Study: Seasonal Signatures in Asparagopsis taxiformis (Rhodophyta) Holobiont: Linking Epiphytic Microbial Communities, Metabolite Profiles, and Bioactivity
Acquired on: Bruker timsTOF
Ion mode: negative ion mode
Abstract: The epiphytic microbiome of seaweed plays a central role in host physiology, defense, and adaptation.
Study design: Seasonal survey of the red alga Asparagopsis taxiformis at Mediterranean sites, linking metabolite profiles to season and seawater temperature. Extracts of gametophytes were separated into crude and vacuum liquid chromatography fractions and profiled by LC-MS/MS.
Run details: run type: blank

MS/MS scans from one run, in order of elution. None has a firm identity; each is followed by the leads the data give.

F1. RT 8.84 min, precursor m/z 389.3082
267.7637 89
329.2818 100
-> Best ion formula, uncertain: C25H41O3-. This scan alone may not settle the call.

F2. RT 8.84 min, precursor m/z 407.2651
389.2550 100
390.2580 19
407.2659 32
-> Best ion formula, uncertain: C20H39O8-. This scan alone may not settle the call.
Annotated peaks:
407.2659 C20H39O8- (precursor)
389.2550 C20H37O7- (loss of H2O)

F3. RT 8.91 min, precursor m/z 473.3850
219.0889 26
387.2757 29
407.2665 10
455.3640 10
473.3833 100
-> Best ion formula, uncertain: C27H53O6-. This scan alone may not settle the call.

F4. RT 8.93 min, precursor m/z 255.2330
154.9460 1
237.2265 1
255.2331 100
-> Composition C16H31O2-; not identified further. This scan alone may not settle the call.

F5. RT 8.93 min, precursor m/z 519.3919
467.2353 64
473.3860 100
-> Best ion formula, uncertain: C28H55O8-.
Annotated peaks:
473.3860 C27H53O6- (loss of CH2O2)

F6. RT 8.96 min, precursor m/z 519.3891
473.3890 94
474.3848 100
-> Composition C28H55O8-; not identified further. This scan alone may not settle the call. Much of the strong signal is not assigned to this ion.

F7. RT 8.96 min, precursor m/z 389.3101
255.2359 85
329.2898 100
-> Best ion formula, uncertain: C22H45O3S-. Another ion of the same compound would help confirm this.
Annotated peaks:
329.2898 C20H41OS- (loss of C2H4O2)

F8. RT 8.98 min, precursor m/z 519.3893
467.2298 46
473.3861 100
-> Best ion formula, uncertain: C28H55O8-.
Annotated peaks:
473.3861 C27H53O6- (loss of CH2O2)

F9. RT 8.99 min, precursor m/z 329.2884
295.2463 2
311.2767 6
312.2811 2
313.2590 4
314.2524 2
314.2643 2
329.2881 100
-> Best ion formula, uncertain: C20H41OS-. This scan alone may not settle the call.
Annotated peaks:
329.2881 C20H41OS- (precursor)
311.2767 C20H39S- (loss of H2O)
295.2463 C19H35S- (loss of CH6O)

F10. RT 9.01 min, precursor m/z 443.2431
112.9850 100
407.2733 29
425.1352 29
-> Best ion formula, uncertain: C20H40ClO8-. Another ion of the same compound would help confirm this. Much of the strong signal is not assigned to this ion.

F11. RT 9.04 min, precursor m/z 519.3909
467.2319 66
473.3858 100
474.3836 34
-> Best ion formula, uncertain: C28H55O8-. This scan alone may not settle the call. Much of the strong signal is not assigned to this ion.

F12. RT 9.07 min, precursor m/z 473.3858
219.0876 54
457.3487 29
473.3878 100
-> Best ion formula, uncertain: C27H53O6-. Another ion of the same compound would help confirm this.
Annotated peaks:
473.3878 C27H53O6- (precursor)
219.0876 C9H15O6-

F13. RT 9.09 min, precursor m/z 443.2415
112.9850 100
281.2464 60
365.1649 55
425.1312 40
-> Best ion formula, uncertain: C20H40ClO8-. Another ion of the same compound would help confirm this. Much of the strong signal is not assigned to this ion.

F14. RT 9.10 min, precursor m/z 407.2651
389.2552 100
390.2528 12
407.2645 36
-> Composition C20H39O8-; not identified further. This scan alone may not settle the call.
Annotated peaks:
407.2645 C20H39O8- (precursor)
389.2552 C20H37O7- (loss of H2O)

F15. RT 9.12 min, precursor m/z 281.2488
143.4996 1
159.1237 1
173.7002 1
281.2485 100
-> Composition C18H33O2-; not identified further. This scan alone may not settle the call.
